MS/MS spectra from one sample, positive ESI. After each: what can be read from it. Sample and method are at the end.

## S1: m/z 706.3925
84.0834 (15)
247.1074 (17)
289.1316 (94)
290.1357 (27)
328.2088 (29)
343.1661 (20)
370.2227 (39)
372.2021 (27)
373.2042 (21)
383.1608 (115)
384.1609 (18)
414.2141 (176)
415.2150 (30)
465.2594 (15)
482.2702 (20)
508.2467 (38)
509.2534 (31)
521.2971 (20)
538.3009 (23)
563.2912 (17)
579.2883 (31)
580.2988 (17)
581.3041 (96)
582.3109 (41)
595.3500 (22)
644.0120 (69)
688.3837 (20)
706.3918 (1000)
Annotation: Neutral losses: H2O to 688.3837. No confident formula. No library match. Eluted at 267 s.

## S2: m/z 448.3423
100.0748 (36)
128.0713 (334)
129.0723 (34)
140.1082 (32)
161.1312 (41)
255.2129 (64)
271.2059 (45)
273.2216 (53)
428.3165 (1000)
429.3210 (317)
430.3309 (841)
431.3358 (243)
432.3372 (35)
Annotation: Ion formula C27H46NO4+; adduct and structure open. Eluted at 259 s.

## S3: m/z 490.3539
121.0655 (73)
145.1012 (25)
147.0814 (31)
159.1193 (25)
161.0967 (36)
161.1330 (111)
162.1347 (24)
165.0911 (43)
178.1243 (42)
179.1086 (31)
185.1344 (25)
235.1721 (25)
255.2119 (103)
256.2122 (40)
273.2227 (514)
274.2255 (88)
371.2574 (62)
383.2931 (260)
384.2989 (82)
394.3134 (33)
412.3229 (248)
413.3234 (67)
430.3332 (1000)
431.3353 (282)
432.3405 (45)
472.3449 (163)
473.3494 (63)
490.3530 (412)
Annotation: Likely formula C29H47NO5 ([M+H]+, ion C29H48NO5+). Class: Steroids and steroid derivatives. (p = 0.90). Eluted at 279 s.
Peaks: 121.0655 C8H9O+; 161.1330 C12H17+; 165.0911 C10H13O2+; 255.2119 C19H27+; 273.2227 C19H29O+; 371.2574 C24H35O3+ (loss of C5H13NO2); 412.3229 C27H42NO2+ (loss of C2H6O3); 430.3332 C27H44NO3+ (loss of C2H4O2); 490.3530 precursor
Chance of each structure for C29H47NO5 [M+H]+: 0.17 CC(=O)OC1CC(CO)CNC12OC1CC3C4CCC5CC(O)CCC5(C)C4CCC3(C)C1C2C (in silico); 0.83 not listed

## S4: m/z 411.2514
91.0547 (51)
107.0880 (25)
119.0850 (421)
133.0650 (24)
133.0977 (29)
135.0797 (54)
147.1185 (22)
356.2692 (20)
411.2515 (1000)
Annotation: Ion formula probably C24H36NaO4+. This scan alone may not settle the call. (p = 0.88). Eluted at 341 s.
Peaks: 91.0547 C7H7+; 119.0850 C9H11+; 133.0650 C9H9O+; 135.0797 C9H11O+; 411.2515 precursor

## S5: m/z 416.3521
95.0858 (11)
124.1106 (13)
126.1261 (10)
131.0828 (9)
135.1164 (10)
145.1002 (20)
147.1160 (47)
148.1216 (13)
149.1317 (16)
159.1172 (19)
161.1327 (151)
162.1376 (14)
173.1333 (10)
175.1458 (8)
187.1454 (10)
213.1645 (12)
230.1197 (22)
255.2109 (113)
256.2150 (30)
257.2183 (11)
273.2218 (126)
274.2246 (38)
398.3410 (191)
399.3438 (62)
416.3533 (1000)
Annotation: Likely Tomatidine, CC1CCC2(NC1)OC1CC3C4CCC5CC(O)CCC5(C)C4CCC3(C)C1C2C (C27H45NO2, [M+H]+). Class: Steroids and steroid derivatives. (p = 0.89). Eluted at 300 s.
Peaks: 95.0858 C7H11+; 135.1164 C10H15+; 147.1160 C11H15+; 149.1317 C11H17+; 159.1172 C12H15+; 161.1327 C12H17+; 173.1333 C13H17+; 213.1645 C16H21+; 255.2109 C19H27+ (loss of C8H19NO2); 273.2218 C19H29O+ (loss of C8H17NO); 398.3410 C27H44NO+ (loss of H2O); 416.3533 precursor
Chance of each structure for C27H45NO2 [M+H]+: 0.89 Tomatidine, CC1CCC2(NC1)OC1CC3C4CCC5CC(O)CCC5(C)C4CCC3(C)C1C2C; 0.11 not listed

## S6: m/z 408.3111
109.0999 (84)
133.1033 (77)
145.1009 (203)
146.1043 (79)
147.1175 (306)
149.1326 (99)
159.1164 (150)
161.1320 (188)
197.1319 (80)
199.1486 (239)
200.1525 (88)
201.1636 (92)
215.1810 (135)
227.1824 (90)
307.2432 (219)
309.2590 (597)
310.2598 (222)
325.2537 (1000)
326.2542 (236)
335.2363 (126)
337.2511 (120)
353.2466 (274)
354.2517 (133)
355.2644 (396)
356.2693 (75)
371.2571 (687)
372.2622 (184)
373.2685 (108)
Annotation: Likely 12-Ketolithocholic acid, CC(CCC(=O)O)C1CCC2C3CCC4CC(O)CCC4(C)C3CC(=O)C12C or a close isomer (C24H38O4, [M+NH4]+). Class: Steroids and steroid derivatives. (p = 0.86). Eluted at 338 s.
Peaks: 145.1009 C11H13+; 147.1175 C11H15+; 149.1326 C11H17+; 159.1164 C12H15+; 161.1320 C12H17+; 197.1319 C15H17+; 199.1486 C15H19+; 201.1636 C15H21+; 307.2432 C23H31+ (loss of CH11NO4); 309.2590 C23H33+ (loss of CH9NO4); 325.2537 C23H33O+ (loss of CH9NO3); 355.2644 C24H35O2+ (loss of 2 H2O + NH3)
Chance of each structure for C24H38O4 [M+NH4]+: 0.39 12-Ketolithocholic acid, CC(CCC(=O)O)C1CCC2C3CCC4CC(O)CCC4(C)C3CC(=O)C12C; 0.08 7alpha-hydroxy-3-oxo-5beta-cholan-24-oate, CC(CCC(=O)O)C1CCC2C3C(O)CC4CC(=O)CCC4(C)C3CCC12C; 0.05 7beta-Hydroxy-12-oxo-5beta-cholan-24-oic Acid, CC(CCC(=O)O)C1CCC2C3C(O)CC4CCCCC4(C)C3CC(=O)C12C; 0.03 CC(CCC(=O)O)C1CCC2C3CC(=O)C4CC(O)CCC4(C)C3CCC12C; 0.45 not listed

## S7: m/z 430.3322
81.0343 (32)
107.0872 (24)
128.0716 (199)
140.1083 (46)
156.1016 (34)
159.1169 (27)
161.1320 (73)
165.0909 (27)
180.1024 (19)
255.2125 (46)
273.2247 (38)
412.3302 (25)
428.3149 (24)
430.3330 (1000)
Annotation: Likely formula C27H43NO3 ([M+H]+, ion C27H44NO3+). Class: Steroids and steroid derivatives. (p = 0.84). Eluted at 256 s.
Peaks: 81.0343 C5H5O+; 128.0716 C6H10NO2+; 156.1016 C8H14NO2+; 159.1169 C12H15+; 161.1320 C12H17+; 165.0909 C10H13O2+; 180.1024 C10H14NO2+; 430.3330 precursor

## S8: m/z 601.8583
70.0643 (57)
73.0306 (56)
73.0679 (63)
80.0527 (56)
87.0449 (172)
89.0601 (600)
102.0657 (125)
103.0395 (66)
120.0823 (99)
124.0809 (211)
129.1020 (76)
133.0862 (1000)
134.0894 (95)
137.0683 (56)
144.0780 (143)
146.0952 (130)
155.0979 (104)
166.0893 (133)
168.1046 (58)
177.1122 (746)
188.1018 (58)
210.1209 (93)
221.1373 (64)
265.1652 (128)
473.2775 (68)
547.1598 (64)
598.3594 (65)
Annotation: Small ions: 133.0862 C6H13O3+, 103.0395 C4H7O3+, 102.0657 C3H8N3O+, 89.0601 C4H9O2+. Often a marker: 133.0862 (polyethylene glycol unit), 89.0601 (polyethylene glycol unit); isomers are possible. No confident formula. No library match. Eluted at 246 s.

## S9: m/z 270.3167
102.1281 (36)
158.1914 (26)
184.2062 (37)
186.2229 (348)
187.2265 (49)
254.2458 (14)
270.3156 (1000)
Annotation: Ion formula C18H40N+; adduct and structure open. This scan alone may not settle the call. (p = 0.92). Eluted at 358 s.
Peaks: 102.1281 C6H16N+ (loss of C12H24); 158.1914 C10H24N+ (loss of C8H16); 184.2062 C12H26N+ (loss of C6H14); 186.2229 C12H28N+ (loss of C6H12); 270.3156 precursor

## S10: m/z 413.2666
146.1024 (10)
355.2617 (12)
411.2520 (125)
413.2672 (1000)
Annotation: Likely formula C24H38O4 ([M+Na]+, ion C24H38NaO4+). Eluted at 337 s.

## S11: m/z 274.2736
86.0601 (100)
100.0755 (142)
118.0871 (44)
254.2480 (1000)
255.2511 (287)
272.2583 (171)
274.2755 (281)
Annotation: Ion formula C16H36NO2+; adduct and structure open. Eluted at 315 s.

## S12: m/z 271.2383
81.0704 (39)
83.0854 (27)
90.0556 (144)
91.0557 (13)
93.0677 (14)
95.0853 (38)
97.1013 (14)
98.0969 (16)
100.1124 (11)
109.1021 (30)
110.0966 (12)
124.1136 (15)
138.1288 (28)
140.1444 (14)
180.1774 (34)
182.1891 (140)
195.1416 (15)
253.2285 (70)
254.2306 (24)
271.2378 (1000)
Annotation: Ion formula probably C15H31N2O2+. (p = 0.69). Eluted at 296 s.
Peaks: 81.0704 C6H9+ (loss of C9H22N2O2); 83.0854 C6H11+ (loss of C9H20N2O2); 90.0556 C3H8NO2+ (loss of C12H23N); 95.0853 C7H11+ (loss of C8H20N2O2); 97.1013 C7H13+ (loss of C8H18N2O2); 98.0969 C6H12N+ (loss of C9H19NO2); 100.1124 C6H14N+ (loss of C9H17NO2); 109.1021 C8H13+ (loss of C7H18N2O2); 110.0966 C7H12N+ (loss of C8H19NO2); 138.1288 C9H16N+ (loss of C6H15NO2); 140.1444 C9H18N+ (loss of C6H13NO2); 253.2285 C15H29N2O+ (loss of H2O); 271.2378 precursor

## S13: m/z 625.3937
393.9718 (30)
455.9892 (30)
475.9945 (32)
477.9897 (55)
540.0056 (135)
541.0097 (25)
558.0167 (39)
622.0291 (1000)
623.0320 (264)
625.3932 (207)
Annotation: Ion formula probably C34H57O10+. The call may need more than this one scan. Some main peaks are unassigned, so the spectrum may be mixed. Eluted at 368 s.

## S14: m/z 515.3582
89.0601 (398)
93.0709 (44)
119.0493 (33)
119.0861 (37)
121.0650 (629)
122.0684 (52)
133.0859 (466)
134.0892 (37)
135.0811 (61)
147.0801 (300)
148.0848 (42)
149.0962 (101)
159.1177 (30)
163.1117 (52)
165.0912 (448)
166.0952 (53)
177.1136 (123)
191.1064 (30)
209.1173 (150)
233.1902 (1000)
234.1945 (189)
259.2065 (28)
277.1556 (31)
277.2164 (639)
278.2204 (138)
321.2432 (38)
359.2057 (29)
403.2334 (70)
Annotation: [M+H]+ of C28H50O8; best candidate, uncertain: CC(C)(C)CC(C)(C)c1ccc(OCCOCCOCCOCCOCCOCCOCCO)cc1. Class: Benzene and substituted derivatives. (p = 0.65). Eluted at 398 s.
Peaks: 93.0709 C7H9+; 121.0650 C8H9O+; 135.0811 C9H11O+; 147.0801 C10H11O+; 149.0962 C10H13O+; 163.1117 C11H15O+; 165.0912 C10H13O2+; 209.1173 C12H17O3+; 233.1902 C16H25O+; 277.2164 C18H29O2+; 403.2334 C20H35O8+ (loss of C8H16)
Chance of each structure for C28H50O8 [M+H]+: 0.65 CC(C)(C)CC(C)(C)c1ccc(OCCOCCOCCOCCOCCOCCOCCO)cc1; 0.03 CCCCCCCCc1ccc(OCCOCCOCCOCCOCCOCCOCCO)cc1; 0.32 not listed

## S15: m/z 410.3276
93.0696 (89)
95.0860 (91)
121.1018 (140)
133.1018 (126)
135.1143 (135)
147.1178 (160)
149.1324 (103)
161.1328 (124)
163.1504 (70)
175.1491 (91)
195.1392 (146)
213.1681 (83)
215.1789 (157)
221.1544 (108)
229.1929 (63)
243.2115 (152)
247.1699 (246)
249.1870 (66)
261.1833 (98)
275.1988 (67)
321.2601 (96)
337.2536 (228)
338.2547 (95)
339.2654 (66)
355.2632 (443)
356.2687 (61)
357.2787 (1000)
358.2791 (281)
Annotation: Likely Deoxycholic acid, CC(CCC(=O)O)C1CCC2C3CCC4CC(O)CCC4(C)C3CC(O)C12C or a close isomer (C24H40O4, [M+NH4]+). Class: Steroids and steroid derivatives. (p = 0.88). Eluted at 357 s.
Peaks: 93.0696 C7H9+; 95.0860 C7H11+; 121.1018 C9H13+; 133.1018 C10H13+; 147.1178 C11H15+; 149.1324 C11H17+; 161.1328 C12H17+; 175.1491 C13H19+; 195.1392 C12H19O2+; 215.1789 C16H23+ (loss of C8H21NO4); 221.1544 C14H21O2+ (loss of C10H23NO2); 357.2787 C24H37O2+ (loss of 2 H2O + NH3)
Chance of each structure for C24H40O4 [M+NH4]+: 0.14 Deoxycholic acid, CC(CCC(=O)O)C1CCC2C3CCC4CC(O)CCC4(C)C3CC(O)C12C; 0.11 Hyodeoxycholic acid, CC(CCC(=O)O)C1CCC2C3CC(O)C4CC(O)CCC4(C)C3CCC12C; 0.07 ChenoDeoxyCholic acid, CC(CCC(=O)O)C1CCC2C3C(O)CC4CC(O)CCC4(C)C3CCC12C; 0.06 CC1CCC2(C)C(C1)CC(O)C1C3CCC(C(C)CCC(=O)O)C3C(O)CC12; 0.04 CC(CCC(=O)O)C1CCC2C3CCC4CC(O)CCC4(C)C3C(O)CC12C; 0.58 not listed

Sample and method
Organism or sample type: Homo sapiens
MS platform: maXis
Preparation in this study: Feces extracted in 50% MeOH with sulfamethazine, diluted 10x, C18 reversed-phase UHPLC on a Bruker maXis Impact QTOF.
Sample metadata: treatment: with buffer; clinical group: HIV infection with opioid and methamphetamine addiction; method: C18 RP-UHPLC, Bruker maXis Impact; extract: 50% methanol; material: feces
Title: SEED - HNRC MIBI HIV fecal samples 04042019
